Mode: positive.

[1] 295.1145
120.0809 6 C8H10N+ (C3H5N5O4 lost)
150.0776 100 C6H8N5+ (C5H7NO4 lost)
166.0868 4
231.1124 4
277.1175 4
295.1183 14 C11H15N6O4+ precursor
Result: C11H15N6O4+; most likely C11H14N6O4 as [M+H]+. No structure assigned. This scan alone may not settle the call. It comes off at 3.0 min.
Chance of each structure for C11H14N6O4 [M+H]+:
COC(=O)C(NC(=O)Nc1ncnc2nc[nH]c12)C(C)O (in silico): 15%
not listed: 85%

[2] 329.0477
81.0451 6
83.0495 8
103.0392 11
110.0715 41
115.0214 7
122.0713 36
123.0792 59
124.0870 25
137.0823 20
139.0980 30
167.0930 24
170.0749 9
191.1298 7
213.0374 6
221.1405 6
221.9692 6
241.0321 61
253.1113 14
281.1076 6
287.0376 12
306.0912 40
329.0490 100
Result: Ion formula C11H14NaO10+; adduct and structure open. Another ion of the same compound would help confirm this. It comes off at 3.0 min.

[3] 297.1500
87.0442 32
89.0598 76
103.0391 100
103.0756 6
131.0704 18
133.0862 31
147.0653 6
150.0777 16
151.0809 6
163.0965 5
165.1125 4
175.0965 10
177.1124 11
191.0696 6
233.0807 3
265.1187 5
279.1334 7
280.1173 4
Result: Probably not a sample metabolite as such: magnesium adduct ion, MgC10H24N3O4Na+. It comes off at 2.9 min.

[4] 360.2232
87.0442 100 C4H7O2+
89.0598 10 C4H9O2+
95.0493 3
113.0598 7 C6H9O2+
131.0704 26 C6H11O3+
133.0861 4
175.0971 5 C8H15O4+ (C6H19NO5 lost)
219.1230 12
307.1747 6 C14H27O7+ (2 H2O + NH3 lost)
Result: Ion formula probably C14H34NO9+. Another ion of the same compound would help confirm this. It comes off at 3.0 min.

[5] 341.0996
108.0557 7 C5H6N3+
120.0445 19 C7H6NO+
176.0569 41 C7H6N5O+ (C8H7NO3 lost)
194.0677 6 C7H8N5O2+ (C8H5NO2 lost)
267.0994 4 C13H11N6O+ (C2H2O3 lost)
269.1143 5 C13H13N6O+ (C2O3 lost)
295.0931 38 C14H11N6O2+ (CH2O2 lost)
313.1040 100 C14H13N6O3+ (CO lost)
323.1190 4
341.0947 20
Result: [M+H]+ of C15H12N6O4; best candidate, uncertain: Nc1nc2ncc(CN(C=O)c3ccc(C(=O)O)cc3)nc2c(=O)[nH]1. It comes off at 3.0 min.
Chance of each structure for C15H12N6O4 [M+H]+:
Nc1nc2ncc(CN(C=O)c3ccc(C(=O)O)cc3)nc2c(=O)[nH]1: 56%
Nc1nc2ncc(CNc3ccc(C(=O)C(=O)O)cc3)nc2c(=O)[nH]1: 5%
not listed: 39%

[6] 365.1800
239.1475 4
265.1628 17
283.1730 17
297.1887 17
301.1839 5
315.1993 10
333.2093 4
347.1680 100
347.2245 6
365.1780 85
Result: Ranked ion formulas (unconfirmed): C15H26N4NaO5+ 0.16. It comes off at 2.9 min.

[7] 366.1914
81.0702 1
91.0544 1 C7H7+
93.0699 1
95.0493 2 C6H7O+
97.0649 1 C6H9O+
109.0653 2 C7H9O+
124.0758 14 C7H10NO+
129.0546 1 C6H9O3+
137.0598 1 C8H9O2+
143.0860 1 C11H11+
147.0812 1 C10H11O+
155.0704 12 C8H11O3+
174.1127 1 C8H16NO3+ (C11H12O3 lost)
207.1011 1 C12H15O3+ (C7H13NO3 lost)
302.1048 1
303.1328 1
306.1699 2 C17H24NO4+ (C2H4O2 lost)
320.1136 1
330.0989 1
348.1108 3
348.1749 14
366.1917 100 C19H28NO6+ precursor
Result: Ion formula probably C19H28NO6+. It comes off at 2.9 min.

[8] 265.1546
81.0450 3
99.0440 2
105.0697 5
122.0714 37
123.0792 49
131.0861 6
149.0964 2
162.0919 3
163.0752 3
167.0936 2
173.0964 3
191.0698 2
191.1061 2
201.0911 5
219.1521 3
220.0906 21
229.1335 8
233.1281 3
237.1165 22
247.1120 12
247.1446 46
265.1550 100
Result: Ion formula probably C14H21N2O3+. It comes off at 3.1 min.

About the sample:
Organism: Pseudo-nitzschia delicatissima
MS platform: Q-Exactive
Preparation in this study: Solid phase extraction (PPL) of water, eluted with methanol; reverse phase C18 LC-MS, Q Exactive, positive electrospray.
Material: culture dissolved organic matter
Extract: filtered (DOM)
Dataset: Pseudonitzschia Metabolomes
